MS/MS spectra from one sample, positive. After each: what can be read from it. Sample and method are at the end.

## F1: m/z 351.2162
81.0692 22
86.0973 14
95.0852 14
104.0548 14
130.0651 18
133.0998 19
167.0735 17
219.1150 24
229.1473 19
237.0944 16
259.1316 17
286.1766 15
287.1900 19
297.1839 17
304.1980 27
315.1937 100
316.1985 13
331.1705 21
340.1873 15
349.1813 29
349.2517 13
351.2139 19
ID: Neutral losses: 2 H2O to 315.1937, 3 H2O to 297.1839. By mass alone: 130.0651 C9H8N+, 95.0852 C7H11+, 86.0973 C5H12N+. No confident formula. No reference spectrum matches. Retention time: 2.9 min.

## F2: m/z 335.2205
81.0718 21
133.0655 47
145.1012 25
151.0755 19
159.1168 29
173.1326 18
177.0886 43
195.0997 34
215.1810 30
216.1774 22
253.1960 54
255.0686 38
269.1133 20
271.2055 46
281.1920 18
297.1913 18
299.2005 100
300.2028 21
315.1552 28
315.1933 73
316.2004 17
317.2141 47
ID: C20H31O4+; most likely C20H30O4 as [M+H]+. No structure assigned. Retention time: 3.1 min.

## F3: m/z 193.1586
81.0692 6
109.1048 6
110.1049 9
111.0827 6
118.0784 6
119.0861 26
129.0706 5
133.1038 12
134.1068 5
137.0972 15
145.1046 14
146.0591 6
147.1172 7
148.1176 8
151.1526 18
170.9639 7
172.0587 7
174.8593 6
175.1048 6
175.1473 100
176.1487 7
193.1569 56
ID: Neutral losses: H2O to 175.1473. Tentative formulas, best first: C13H21O+ (score 0.91, explains 40%). If right, neutral C13H20O, [M+H]+. If C13H21O+: peaks explained: 175.1473 C13H19+, 147.1172 C11H15+, 137.0972 C9H13O+, 119.0861 C9H11+, 81.0692 C6H9+. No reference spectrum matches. Retention time: 3.4 min.

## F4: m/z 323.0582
95.0847 5 C7H11+
107.0476 21
123.0454 75 C7H7O2+
124.0759 6
131.0498 7 C9H7O+
133.0652 64 C9H9O+
149.0565 10
149.0845 7
168.1008 23
169.1040 7
176.1257 6
189.0087 6
193.0845 6 C11H13O3+
203.0003 9 C7H7O5S+
204.0173 6
213.0205 11 C9H9O4S+
243.1010 18 C15H15O3+ loss of SO3
305.1823 14
306.1930 6
317.7931 6
321.2131 11
323.0582 100 C15H15O6S+ (precursor)
ID: C15H15O6S+; most likely C15H14O6S as [M+H]+. No structure assigned. Confidence 0.83. Retention time: 3.0 min.
Ranked candidates for C15H14O6S [M+H]+: O=S(=O)(O)Oc1ccc(C2COc3cc(O)ccc3C2)cc1 0.38; something else 0.62

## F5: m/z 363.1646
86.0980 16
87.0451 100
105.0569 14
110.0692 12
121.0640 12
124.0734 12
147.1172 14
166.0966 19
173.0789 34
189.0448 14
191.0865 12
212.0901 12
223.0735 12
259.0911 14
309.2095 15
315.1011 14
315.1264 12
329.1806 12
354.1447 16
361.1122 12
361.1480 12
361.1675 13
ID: By mass alone: 147.1172 C11H15+, 87.0451 C4H7O2+. No confident formula. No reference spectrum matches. Retention time: 3.1 min.

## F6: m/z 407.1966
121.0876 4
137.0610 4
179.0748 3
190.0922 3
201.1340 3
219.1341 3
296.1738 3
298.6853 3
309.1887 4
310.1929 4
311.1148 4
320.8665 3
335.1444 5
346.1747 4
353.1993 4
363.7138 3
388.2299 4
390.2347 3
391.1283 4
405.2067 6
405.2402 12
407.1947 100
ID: Composition C22H28N2NaO4+; not identified further. Another ion of the same compound would help confirm this. Retention time: 3.2 min.

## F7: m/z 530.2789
126.0213 53 C2H8NO3S+
143.0857 15 C11H11+
181.0517 17 C6H13O4S+
305.2194 15
325.2049 14 C15H33O5S+
333.2169 18
351.2405 32
353.2516 26
460.2527 28
476.2472 34 C26H38NO5S+ loss of 3 H2O
478.2588 28
479.2642 20
494.2544 27 C26H40NO6S+ loss of 2 H2O
496.2640 31
497.2735 17
510.2574 20
512.2639 100 C26H42NO7S+ loss of H2O
513.2659 25
514.2538 16
514.2772 22
528.2360 19
530.2780 89 C26H44NO8S+ (precursor)
ID: Ion formula probably C26H44NO8S+. Class: Steroids and steroid derivatives. Confidence 0.58. Retention time: 3.3 min.

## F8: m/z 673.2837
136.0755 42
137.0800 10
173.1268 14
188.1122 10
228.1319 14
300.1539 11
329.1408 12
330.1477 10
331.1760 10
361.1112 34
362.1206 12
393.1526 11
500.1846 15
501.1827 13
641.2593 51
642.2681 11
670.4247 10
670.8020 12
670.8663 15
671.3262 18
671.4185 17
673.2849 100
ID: Neutral losses: CH4O to 641.2593. No confident formula. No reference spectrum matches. Retention time: 3.2 min.

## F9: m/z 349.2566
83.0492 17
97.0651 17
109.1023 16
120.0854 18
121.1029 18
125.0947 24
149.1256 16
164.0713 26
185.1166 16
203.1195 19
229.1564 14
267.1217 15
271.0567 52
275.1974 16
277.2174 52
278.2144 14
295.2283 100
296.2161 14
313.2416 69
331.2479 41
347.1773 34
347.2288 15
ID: Ion formula probably C18H37O6+. A better scan would help confirm this. Some main peaks are unassigned, so the spectrum may be mixed. Retention time: 3.5 min.

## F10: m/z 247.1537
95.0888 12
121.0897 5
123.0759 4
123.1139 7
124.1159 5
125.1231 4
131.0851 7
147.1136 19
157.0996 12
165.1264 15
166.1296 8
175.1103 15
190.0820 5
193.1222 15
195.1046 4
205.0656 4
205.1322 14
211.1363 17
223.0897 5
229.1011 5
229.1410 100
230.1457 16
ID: Ion formula probably C12H23O5+. A better scan would help confirm this. Retention time: 3.0 min.

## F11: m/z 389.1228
107.0493 5 C7H7O+
149.0619 13
150.0650 10
153.0530 4
161.0595 28 C10H9O2+
163.0397 5 C9H7O3+
181.0503 7 C9H9O4+
195.0654 33 C10H11O4+
196.0697 4
203.0702 11 C12H11O3+
204.0755 4
221.0821 7 C12H13O4+
265.0726 5 C13H13O6+
268.0730 5
283.0930 5
310.0869 4
311.0927 35 C18H15O5+ loss of C2H6O3
312.0949 8
327.1223 5 C19H19O5+ loss of CH2O3
328.0929 10
371.1102 100 C20H19O7+ loss of H2O
372.1160 14
ID: C20H21O8+; most likely C20H20O8 as [M+H]+. No structure assigned. Confidence 0.88. Retention time: 3.5 min.

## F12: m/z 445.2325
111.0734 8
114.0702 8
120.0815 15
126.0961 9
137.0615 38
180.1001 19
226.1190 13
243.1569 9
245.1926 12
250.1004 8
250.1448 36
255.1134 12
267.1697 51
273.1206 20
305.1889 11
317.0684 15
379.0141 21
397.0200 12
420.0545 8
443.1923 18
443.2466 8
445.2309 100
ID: Composition C24H33N2O6+; not identified further. A better scan would help confirm this. Retention time: 3.0 min.

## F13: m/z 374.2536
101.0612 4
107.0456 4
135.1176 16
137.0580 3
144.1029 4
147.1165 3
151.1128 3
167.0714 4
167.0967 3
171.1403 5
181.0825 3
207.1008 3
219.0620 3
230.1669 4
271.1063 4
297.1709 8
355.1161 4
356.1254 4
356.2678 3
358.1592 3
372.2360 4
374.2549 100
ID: By mass alone: 151.1128 C10H15O+, 144.1029 C7H14NO2+, 135.1176 C10H15+. No confident formula. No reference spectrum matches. Retention time: 3.3 min.

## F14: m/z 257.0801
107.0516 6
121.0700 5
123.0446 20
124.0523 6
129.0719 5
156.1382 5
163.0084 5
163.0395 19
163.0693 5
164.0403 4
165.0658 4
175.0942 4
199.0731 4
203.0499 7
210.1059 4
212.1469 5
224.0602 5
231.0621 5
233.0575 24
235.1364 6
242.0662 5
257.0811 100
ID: Ion formula probably C15H13O4+. Retention time: 3.2 min.

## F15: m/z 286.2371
85.0652 3 C5H9O+
116.8538 3
126.0883 4
154.1234 4 C9H16NO+
161.0962 3
162.1416 4
198.1044 3
206.1270 4
248.1285 3
250.2155 13 C16H28NO+ loss of 2 H2O
252.1628 3
256.1254 3
263.0749 3
267.1506 3
267.1947 4
268.1003 3
268.1625 3
268.2274 54 C16H30NO2+ loss of H2O
269.2324 10
270.2302 5
278.2729 3
286.2378 100 C16H32NO3+ (precursor)
ID: C16H32NO3+; most likely C16H31NO3 as [M+H]+. No structure assigned. Confidence 0.77. Retention time: 3.0 min.

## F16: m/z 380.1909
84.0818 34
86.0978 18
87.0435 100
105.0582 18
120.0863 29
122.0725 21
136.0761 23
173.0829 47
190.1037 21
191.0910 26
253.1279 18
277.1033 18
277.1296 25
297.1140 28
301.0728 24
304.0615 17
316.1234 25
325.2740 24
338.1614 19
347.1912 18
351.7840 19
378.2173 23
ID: Ion formula probably C16H30NO9+. Another ion of the same compound would help confirm this. Retention time: 3.1 min.

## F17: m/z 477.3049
86.0967 24 C5H12N+
120.0793 10
136.0753 15 C8H10NO+
143.1182 10 C7H15N2O+
166.0850 14
180.0954 10
185.1650 23 C10H21N2O+
213.1602 84 C11H21N2O2+
225.1035 16 C14H13N2O+
265.1549 74 C14H21N2O3+
266.1520 10
279.1763 17
312.2238 46
314.2116 13 C20H28NO2+
346.1846 12
421.2151 11
440.1980 10
447.0987 16
461.2868 13
474.2515 10
475.2800 31
477.3066 100 C25H41N4O5+ (precursor)
ID: C25H41N4O5+; most likely C25H40N4O5 as [M+H]+. No structure assigned. A better scan would help confirm this. Confidence 0.77. Retention time: 3.1 min.
Ranked candidates for C25H40N4O5 [M+H]+: CC(C)CC(N)C(=O)NC(C(=O)NC(C(=O)NC(Cc1ccccc1)C(=O)O)C(C)C)C(C)C (in silico) 0.08; CCC(C)C(N)C(=O)NC(C(=O)NC(C(=O)NC(Cc1ccccc1)C(=O)O)C(C)C)C(C)C (in silico) 0.05; something else 0.87

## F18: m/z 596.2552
86.0955 8 C5H12N+
126.0230 20 C2H8NO3S+
199.1505 7 C12H23S+
208.0625 11 C7H14NO4S+
209.1310 7 C16H17+
227.1429 14 C16H19O+
227.1779 6 C17H23+
319.2420 9 C24H31+
335.2362 6 C24H31O+
337.2516 35 C24H33O+
462.2672 100
463.2692 33
464.2686 8 C22H42NO7S+
478.2641 16
479.2576 6
480.2758 58
481.2844 14 C23H45O8S+
498.2872 43 C26H44NO6S+ loss of H2O4S
499.2928 13
554.2436 28 C24H44NO9S2+ loss of C2H2O
555.2418 8
572.2540 12
ID: Tentatively 3-Sulfocholyltaurine, CC(CCC(=O)NCCS(=O)(=O)O)C1CCC2C3C(O)CC4CC(OS(=O)(=O)O)CCC4(C)C3CC(O)C12C or a related isomer (C26H45NO10S2, [M+H]+). Class: Steroids and steroid derivatives. Confidence 0.52. Retention time: 3.5 min.
Ranked candidates for C26H45NO10S2 [M+H]+: 3-Sulfocholyltaurine, CC(CCC(=O)NCCS(=O)(=O)O)C1CCC2C3C(O)CC4CC(OS(=O)(=O)O)CCC4(C)C3CC(O)C12C 0.22; CC(CCC(=O)NCCS(=O)(=O)O)C1CCC2C3C(OS(=O)(=O)O)CC4CC(O)CCC4(C)C3CC(O)C12C 0.07; CC(CCC(=O)NCCS(=O)(=O)O)C1CCC2C3C(OS(=O)(=O)O)C(O)C4CC(O)CCC4(C)C3CCC12C 0.03; something else 0.68

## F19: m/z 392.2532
86.0969 75 C5H12N+
120.0810 26 C8H10N+
166.0869 17 C9H12NO2+
180.1006 10 C10H14NO2+
199.1797 24 C11H23N2O+
227.1326 7
227.1773 100 C12H23N2O2+
228.1742 8 C16H22N+
233.1637 34 C14H21N2O+
255.1399 7
261.1608 19 C15H21N2O2+
262.1552 8 C14H20N3O2+
263.1316 7
279.1661 19
280.1721 8
291.1984 6
303.1097 7
355.1635 6
357.0997 7
390.1794 14
390.2125 10
392.2539 59 C21H34N3O4+ (precursor)
ID: Ion formula probably C21H34N3O4+. Confidence 0.58. Retention time: 2.9 min.
Ranked candidates for C21H33N3O4 [M+H]+: Leu-Leu-Phe, CC(C)CC(N)C(=O)NC(CC(C)C)C(=O)NC(Cc1ccccc1)C(=O)O 0.14; Ile-Leu-Phe, CCC(C)C(N)C(=O)NC(CC(C)C)C(=O)NC(Cc1ccccc1)C(=O)O 0.07; CCCCC(N)C(=O)NC(CC(C)C)C(=O)NC(Cc1ccccc1)C(=O)O 0.06; Leu-Ile-Phe, CCC(C)C(NC(=O)C(N)CC(C)C)C(=O)NC(Cc1ccccc1)C(=O)O 0.05; Leu-Phe-Leu, CC(C)CC(N)C(=O)NC(Cc1ccccc1)C(=O)NC(CC(C)C)C(=O)O 0.05; something else 0.63

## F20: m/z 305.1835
108.0790 10
116.0755 11
120.0799 12 C8H10N+
135.1176 13 C10H15+
138.0913 11 C8H12NO+
139.1162 11
166.0876 18 C9H12NO2+
180.1021 100 C10H14NO2+
189.1368 11
199.9869 11
218.1553 13 C14H20NO+ loss of C3H5NO2
228.1555 11
261.1245 10 C14H17N2O3+ loss of C3H8
264.1621 10
269.1997 11
275.0826 10
285.1993 10
289.2560 17
302.7035 11
303.1229 16
303.2295 13
305.1820 25
ID: C17H25N2O3+; most likely C17H24N2O3 as [M+H]+. No structure assigned. A better scan would help confirm this. Confidence 0.75. Retention time: 3.1 min.

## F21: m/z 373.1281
86.0984 5
137.0593 100 C8H9O2+
153.1267 4
161.0597 5 C10H9O2+
163.0740 5
191.0702 14 C11H11O3+
203.0710 7 C12H11O3+
219.0624 30
221.0583 5 C15H9O2+
225.0887 5
267.0944 5
285.1121 7 C17H17O4+ loss of C3H4O3
295.0978 7 C18H15O4+ loss of C2H6O3
309.1134 5 C19H17O4+ loss of CH2O2 + H2O
313.1070 4 C18H17O5+ loss of C2H4O2
327.1223 33 C19H19O5+ loss of CH2O2
328.1199 6
337.1079 15 C20H17O5+ loss of 2 H2O
354.1682 4
355.1165 53 C20H19O6+ loss of H2O
356.1203 4
373.1281 35 C20H21O7+ (precursor)
ID: C20H21O7+; most likely C20H20O7 as [M+H]+. No structure assigned. Confidence 0.83. Retention time: 3.1 min.

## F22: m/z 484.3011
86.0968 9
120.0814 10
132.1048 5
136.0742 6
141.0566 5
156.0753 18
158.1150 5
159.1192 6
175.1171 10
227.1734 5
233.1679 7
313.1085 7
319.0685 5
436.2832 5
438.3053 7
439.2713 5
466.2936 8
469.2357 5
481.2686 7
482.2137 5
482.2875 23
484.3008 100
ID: By mass alone: 120.0814 C8H10N+, 86.0968 C5H12N+. No confident formula. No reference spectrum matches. Retention time: 3.3 min.

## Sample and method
Organism or sample type: Mus musculus
MS platform: Bruker impact HD (Q-TOF)
Time: embryonic day 17.5
Material: cecum
Title: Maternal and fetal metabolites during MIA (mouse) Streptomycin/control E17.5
